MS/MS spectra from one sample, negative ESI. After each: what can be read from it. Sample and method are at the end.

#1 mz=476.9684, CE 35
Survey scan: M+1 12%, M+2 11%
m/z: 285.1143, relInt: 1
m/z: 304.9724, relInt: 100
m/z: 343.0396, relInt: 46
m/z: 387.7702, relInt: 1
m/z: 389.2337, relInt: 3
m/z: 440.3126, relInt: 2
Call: Formula candidates: C9H11N4O15P2- (77% of fragment height). Retention time: 16.4 min.

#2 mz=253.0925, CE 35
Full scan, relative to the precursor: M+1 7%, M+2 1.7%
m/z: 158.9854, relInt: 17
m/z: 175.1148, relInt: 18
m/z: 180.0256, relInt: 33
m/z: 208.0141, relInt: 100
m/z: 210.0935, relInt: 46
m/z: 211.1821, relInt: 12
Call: Ion formula probably C9H17O8-. Much of the strong signal is not assigned to this ion. Retention time: 16.1 min.

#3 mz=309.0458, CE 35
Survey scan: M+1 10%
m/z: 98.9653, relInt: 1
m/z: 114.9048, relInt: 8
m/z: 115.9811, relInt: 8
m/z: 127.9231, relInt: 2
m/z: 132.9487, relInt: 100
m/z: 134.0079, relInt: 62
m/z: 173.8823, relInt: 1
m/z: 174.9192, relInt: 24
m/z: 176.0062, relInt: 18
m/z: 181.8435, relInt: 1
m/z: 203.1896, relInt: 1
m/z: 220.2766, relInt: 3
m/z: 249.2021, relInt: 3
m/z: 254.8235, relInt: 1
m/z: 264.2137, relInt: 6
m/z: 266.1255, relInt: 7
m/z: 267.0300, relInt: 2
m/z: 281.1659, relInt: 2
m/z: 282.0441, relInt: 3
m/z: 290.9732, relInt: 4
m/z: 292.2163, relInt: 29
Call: Reads as inorganic or metal-containing ion. This scan alone may not settle the call. Retention time: 16.1 min.

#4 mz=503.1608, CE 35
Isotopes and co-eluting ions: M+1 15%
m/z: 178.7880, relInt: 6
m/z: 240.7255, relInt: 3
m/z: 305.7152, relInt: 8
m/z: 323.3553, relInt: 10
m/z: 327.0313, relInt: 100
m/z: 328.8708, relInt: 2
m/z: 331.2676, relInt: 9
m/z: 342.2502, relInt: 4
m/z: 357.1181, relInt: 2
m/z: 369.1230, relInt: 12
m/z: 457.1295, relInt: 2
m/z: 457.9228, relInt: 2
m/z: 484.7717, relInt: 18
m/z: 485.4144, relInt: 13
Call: Formula candidates: C31H23N2O5- (32% of fragment height). Retention time: 16.2 min.

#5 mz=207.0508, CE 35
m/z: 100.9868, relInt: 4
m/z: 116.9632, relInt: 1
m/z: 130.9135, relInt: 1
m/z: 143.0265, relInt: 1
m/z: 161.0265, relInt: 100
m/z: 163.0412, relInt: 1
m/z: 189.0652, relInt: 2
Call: Ion formula probably C7H11O7-. Much of the strong signal is not assigned to this ion. The spectrum may be mixed. Retention time: 16.4 min.

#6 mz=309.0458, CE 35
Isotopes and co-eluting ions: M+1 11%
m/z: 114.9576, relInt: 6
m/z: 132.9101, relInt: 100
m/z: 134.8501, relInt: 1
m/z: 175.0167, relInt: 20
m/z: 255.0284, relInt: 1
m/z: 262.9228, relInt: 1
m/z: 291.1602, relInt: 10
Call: Reads as inorganic or metal-containing ion. Retention time: 16.1 min.

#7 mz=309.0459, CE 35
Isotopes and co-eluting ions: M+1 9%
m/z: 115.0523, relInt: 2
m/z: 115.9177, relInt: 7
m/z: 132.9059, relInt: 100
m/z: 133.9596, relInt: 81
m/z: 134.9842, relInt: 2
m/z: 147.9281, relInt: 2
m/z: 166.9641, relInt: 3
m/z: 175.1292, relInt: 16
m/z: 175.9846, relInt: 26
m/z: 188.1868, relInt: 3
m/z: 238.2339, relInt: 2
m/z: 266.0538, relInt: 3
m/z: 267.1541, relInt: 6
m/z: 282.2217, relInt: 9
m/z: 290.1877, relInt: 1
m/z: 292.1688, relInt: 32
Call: Reads as inorganic or metal-containing ion. This scan alone may not settle the call. Retention time: 16.2 min.

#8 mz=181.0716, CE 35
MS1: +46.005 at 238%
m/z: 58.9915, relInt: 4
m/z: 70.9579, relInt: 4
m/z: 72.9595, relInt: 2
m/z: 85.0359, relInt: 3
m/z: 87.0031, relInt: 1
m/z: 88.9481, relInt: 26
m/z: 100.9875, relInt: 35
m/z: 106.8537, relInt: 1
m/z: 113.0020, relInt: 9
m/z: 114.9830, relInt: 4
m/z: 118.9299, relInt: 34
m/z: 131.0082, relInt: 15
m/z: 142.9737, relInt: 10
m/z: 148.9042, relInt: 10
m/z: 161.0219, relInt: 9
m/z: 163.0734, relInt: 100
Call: Ion formula probably C6H13O6-. Much of the strong signal is not assigned to this ion. Retention time: 16.2 min.

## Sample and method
Listed for the study as a whole: Petroselinum crispum, blank sample
Mass spectrometer: LTQ-FT (Thermo Fisher Scientific)
Run details: cultivar: Paramount; treatment: cultivation shelf grown; tissue: shoot; organism: Petroselinum crispum
Data set: LC-MS analysis of parsley
